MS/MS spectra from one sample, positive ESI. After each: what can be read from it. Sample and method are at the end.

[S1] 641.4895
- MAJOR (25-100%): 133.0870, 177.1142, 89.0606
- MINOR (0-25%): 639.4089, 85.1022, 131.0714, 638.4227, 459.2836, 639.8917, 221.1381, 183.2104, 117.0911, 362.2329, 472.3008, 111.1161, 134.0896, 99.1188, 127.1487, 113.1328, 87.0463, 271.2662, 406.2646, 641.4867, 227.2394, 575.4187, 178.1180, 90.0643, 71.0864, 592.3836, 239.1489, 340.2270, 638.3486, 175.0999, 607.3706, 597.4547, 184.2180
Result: C33H69O11+; most likely C33H68O11 as [M+H]+. No structure assigned. This scan alone may not settle the call. Confidence 0.82. Retention 438 s.
Peak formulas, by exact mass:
  85.1022: C6H13+
  89.0606: C4H9O2+
  99.1188: C7H15+
  111.1161: C8H15+
  113.1328: C8H17+
  117.0911: C6H13O2+
  127.1487: C9H19+
  131.0714: C6H11O3+
  133.0870: C6H13O3+
  177.1142: C8H17O4+
  183.2104: C13H27+
  221.1381: C10H21O5+
  271.2662: C17H35O2+
  459.2836: C20H43O11+
  641.4867: C33H69O11+ precursor
Chance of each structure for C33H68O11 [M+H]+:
  C13-Alcohol-10-ethoxylate, CCCCCCCCCCCCCOCCOCCOCCOCCOCCOCCOCCOCCOCCOCCO, p=27%
  other, p=73%

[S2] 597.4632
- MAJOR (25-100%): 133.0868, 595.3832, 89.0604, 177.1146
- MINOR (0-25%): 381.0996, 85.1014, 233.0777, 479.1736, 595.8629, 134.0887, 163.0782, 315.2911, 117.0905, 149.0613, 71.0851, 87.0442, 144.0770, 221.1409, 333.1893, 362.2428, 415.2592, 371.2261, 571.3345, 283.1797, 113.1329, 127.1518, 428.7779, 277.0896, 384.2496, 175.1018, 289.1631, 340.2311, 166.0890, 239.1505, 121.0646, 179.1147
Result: C31H65O10+; most likely C31H64O10 as [M+H]+. No structure assigned. Likely class: Organooxygen compounds. This scan alone may not settle the call. Confidence 0.84. Retention 436 s.
Peak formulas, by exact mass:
  71.0851: C5H11+
  85.1014: C6H13+
  87.0442: C4H7O2+
  89.0604: C4H9O2+
  113.1329: C8H17+
  117.0905: C6H13O2+
  133.0868: C6H13O3+
  149.0613: C9H9O2+
  221.1409: C10H21O5+
  315.2911: C19H39O3+
  371.2261: C16H35O9+
  415.2592: C18H39O10+
Chance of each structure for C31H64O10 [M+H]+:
  CCCCCCCCCCCCCOCCOCCOCCOCCOCCOCCOCCOCCOCCO, p=21%
  CC(C)CCCCCCCCCCOCCOCCOCCOCCOCCOCCOCCOCCOCCO, p=3%
  CCCCCCCCCCC(C)COCCOCCOCCOCCOCCOCCOCCOCCOCCO, p=3%
  other, p=73%

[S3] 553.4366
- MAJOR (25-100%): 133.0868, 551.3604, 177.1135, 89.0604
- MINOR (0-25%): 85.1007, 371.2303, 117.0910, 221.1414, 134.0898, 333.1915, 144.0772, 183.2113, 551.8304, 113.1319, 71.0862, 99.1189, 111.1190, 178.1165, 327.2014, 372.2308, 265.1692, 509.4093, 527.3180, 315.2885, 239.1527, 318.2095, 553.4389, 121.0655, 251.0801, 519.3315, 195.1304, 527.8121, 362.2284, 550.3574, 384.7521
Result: C29H61O9+; most likely C29H60O9 as [M+H]+. No structure assigned. Likely class: Organooxygen compounds. This scan alone may not settle the call. Confidence 0.86. Retention 438 s.
Peak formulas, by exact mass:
  71.0862: C5H11+
  85.1007: C6H13+
  89.0604: C4H9O2+
  99.1189: C7H15+
  113.1319: C8H17+
  117.0910: C6H13O2+
  133.0868: C6H13O3+
  177.1135: C8H17O4+
  183.2113: C13H27+
  221.1414: C10H21O5+
  327.2014: C14H31O8+
  371.2303: C16H35O9+
  509.4093: C27H57O8+
Chance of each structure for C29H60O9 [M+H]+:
  CCCCCCCCCCCCCOCCOCCOCCOCCOCCOCCOCCOCCO, p=19%
  other, p=81%

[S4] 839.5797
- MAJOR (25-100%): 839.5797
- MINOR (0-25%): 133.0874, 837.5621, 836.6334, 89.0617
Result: Tentative composition C41H84NaO15+. This scan alone may not settle the call. Retention 441 s.

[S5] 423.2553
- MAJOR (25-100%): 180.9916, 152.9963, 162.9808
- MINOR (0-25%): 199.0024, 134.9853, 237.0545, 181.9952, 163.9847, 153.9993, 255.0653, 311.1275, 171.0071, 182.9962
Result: C20H40O7P+; most likely C20H39O7P as [M+H]+. No structure assigned. This scan alone may not settle the call. Confidence 0.79. Retention 447 s.
Peak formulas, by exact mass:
  134.9853: C3H4O4P+
  152.9963: C3H6O5P+
  162.9808: C4H4O5P+
  180.9916: C4H6O6P+
  237.0545: C8H14O6P+
Chance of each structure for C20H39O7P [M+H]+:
  dibutyl 2-dibutoxyphosphorylbutanedioate, CCCCOC(=O)CC(C(=O)OCCCC)P(=O)(OCCCC)OCCCC, p=50%
  other, p=50%

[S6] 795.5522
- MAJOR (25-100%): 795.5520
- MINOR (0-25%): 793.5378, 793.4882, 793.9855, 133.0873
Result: Tentative composition C39H80NaO14+. Another ion of the same compound would help confirm this. Retention 431 s.

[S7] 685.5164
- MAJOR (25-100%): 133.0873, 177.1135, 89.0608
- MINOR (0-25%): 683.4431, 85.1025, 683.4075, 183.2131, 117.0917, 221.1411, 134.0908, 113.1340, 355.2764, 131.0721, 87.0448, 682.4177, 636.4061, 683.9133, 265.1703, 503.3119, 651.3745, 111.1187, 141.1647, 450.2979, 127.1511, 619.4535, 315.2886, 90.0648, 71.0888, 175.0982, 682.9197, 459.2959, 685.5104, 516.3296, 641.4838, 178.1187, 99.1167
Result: C35H73O12+; most likely C35H72O12 as [M+H]+. No structure assigned. Likely class: Organooxygen compounds. Confidence 0.88. Retention 439 s.
Peak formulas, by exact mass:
  85.1025: C6H13+
  87.0448: C4H7O2+
  89.0608: C4H9O2+
  111.1187: C8H15+
  113.1340: C8H17+
  117.0917: C6H13O2+
  131.0721: C6H11O3+
  133.0873: C6H13O3+
  141.1647: C10H21+
  177.1135: C8H17O4+
  183.2131: C13H27+
  221.1411: C10H21O5+
  315.2886: C19H39O3+
  503.3119: C22H47O12+
  685.5104: C35H73O12+ precursor
Chance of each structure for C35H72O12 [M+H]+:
  CCCCCCCCCCCCCOCCOCCOCCOCCOCCOCCOCCOCCOCCOCCOCCO, p=42%
  CC(C)CCCCCCCCCCOCCOCCOCCOCCOCCOCCOCCOCCOCCOCCOCCO, p=5%
  other, p=53%

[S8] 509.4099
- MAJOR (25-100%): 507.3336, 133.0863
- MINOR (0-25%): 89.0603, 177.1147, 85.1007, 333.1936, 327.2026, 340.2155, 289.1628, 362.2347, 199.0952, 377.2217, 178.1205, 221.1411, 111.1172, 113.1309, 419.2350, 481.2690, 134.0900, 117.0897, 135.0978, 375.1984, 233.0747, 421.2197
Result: Tentative composition C27H57O8+. This scan alone may not settle the call. Much of the strong signal is not assigned to this ion. Retention 436 s.

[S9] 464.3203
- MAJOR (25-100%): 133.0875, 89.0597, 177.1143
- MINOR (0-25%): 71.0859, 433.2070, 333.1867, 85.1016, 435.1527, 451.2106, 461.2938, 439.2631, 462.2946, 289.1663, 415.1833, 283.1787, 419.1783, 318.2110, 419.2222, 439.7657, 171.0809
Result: By mass alone: 89.0597 C4H9O2+, 85.1016 C6H13+, 71.0859 C5H11+. Often a marker: 89.0597 (polyethylene glycol unit); isomers are possible. Formula: undetermined. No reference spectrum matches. Retention 435 s.

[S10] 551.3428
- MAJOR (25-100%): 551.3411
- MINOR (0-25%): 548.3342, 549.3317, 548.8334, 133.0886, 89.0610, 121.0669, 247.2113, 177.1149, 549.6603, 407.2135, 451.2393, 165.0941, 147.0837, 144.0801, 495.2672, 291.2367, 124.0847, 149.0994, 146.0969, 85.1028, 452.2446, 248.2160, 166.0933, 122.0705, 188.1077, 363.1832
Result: By mass alone: 89.0610 C4H9O2+, 85.1028 C6H13+. Often a marker: 89.0610 (polyethylene glycol unit); isomers are possible. Formula: undetermined. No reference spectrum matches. Retention 420 s.

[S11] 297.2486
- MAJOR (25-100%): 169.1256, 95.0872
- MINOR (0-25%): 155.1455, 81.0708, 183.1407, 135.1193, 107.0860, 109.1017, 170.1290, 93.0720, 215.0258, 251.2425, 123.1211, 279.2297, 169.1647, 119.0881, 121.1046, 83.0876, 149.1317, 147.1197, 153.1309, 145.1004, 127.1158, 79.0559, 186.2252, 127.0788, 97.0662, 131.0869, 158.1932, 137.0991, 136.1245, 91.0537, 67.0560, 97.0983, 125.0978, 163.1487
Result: By mass alone: 95.0872 C7H11+, 83.0876 C6H11+, 81.0708 C6H9+, 79.0559 C6H7+. Formula: undetermined. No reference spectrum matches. Retention 421 s.

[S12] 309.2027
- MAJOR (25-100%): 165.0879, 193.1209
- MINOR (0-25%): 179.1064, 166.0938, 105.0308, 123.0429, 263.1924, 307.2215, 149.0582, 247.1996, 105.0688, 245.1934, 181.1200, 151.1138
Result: Tentative composition C18H29O4+. This scan alone may not settle the call. Much of the strong signal is not assigned to this ion. Retention 388 s.

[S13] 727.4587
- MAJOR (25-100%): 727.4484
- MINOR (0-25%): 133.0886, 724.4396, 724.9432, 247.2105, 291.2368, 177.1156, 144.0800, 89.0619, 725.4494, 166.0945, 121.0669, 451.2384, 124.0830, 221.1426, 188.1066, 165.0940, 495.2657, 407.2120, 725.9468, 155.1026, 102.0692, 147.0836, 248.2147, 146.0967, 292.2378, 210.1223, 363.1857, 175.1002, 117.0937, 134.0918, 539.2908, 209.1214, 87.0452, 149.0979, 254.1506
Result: Tentative composition C37H68NaO12+. Another ion of the same compound would help confirm this. Retention 415 s.

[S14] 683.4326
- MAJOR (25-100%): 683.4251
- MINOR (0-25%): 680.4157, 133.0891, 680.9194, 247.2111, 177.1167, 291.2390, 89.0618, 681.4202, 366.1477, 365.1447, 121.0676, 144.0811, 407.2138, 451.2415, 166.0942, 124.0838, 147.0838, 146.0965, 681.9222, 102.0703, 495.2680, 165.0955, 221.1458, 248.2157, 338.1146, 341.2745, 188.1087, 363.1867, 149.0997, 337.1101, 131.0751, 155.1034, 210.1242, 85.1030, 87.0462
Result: By mass alone: 89.0618 C4H9O2+, 85.1030 C6H13+. Often a marker: 89.0618 (polyethylene glycol unit); isomers are possible. Formula: undetermined. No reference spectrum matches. Retention 417 s.

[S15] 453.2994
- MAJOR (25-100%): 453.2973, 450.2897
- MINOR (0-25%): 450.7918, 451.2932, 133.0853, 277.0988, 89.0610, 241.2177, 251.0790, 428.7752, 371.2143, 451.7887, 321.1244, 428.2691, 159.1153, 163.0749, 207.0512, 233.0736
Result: Tentative composition C27H42NaO4+. Another ion of the same compound would help confirm this. Retention 430 s.

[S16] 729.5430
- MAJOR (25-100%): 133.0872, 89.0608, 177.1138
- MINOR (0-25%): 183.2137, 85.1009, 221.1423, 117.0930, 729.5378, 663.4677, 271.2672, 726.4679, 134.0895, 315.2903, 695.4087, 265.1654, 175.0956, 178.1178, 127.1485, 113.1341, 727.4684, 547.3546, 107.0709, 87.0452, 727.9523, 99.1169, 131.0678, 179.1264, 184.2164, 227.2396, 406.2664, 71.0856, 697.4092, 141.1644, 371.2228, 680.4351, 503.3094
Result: Tentative composition C37H77O13+. Another ion of the same compound would help confirm this. Confidence 0.85. Retention 444 s.
Peak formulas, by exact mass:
  85.1009: C6H13+
  89.0608: C4H9O2+
  117.0930: C6H13O2+
  127.1485: C9H19+
  133.0872: C6H13O3+
  175.0956: C8H15O4+
  177.1138: C8H17O4+
  265.1654: C12H25O6+
  315.2903: C19H39O3+
  663.4677: C35H67O11+
  729.5378: C37H77O13+ precursor

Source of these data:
Organism or sample type: Homo sapiens
MS platform: maXis
Preparation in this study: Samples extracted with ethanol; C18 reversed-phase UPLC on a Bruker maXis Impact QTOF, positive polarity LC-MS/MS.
Method: C18 RP-UPLC maXis Impact positive mode
Material: skin swab
Clinical group: healthy late preterm infant
